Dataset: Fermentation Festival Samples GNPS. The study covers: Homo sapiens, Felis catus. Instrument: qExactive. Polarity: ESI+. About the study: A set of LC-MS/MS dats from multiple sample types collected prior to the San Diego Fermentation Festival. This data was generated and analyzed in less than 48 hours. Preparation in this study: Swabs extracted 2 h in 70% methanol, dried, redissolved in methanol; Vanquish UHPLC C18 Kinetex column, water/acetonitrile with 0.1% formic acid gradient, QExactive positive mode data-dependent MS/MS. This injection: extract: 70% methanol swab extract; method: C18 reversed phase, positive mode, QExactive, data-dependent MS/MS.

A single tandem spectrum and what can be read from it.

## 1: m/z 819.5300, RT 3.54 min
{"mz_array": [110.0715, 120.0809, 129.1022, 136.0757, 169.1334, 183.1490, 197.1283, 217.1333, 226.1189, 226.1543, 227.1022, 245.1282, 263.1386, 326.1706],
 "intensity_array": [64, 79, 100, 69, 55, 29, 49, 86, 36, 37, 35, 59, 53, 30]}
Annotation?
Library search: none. No confident formula. Fragments with one fitting formula: 169.1334 C9H17N2O+, 136.0757 C8H10NO+, 129.1022 C6H13N2O+, 120.0809 C8H10N+.
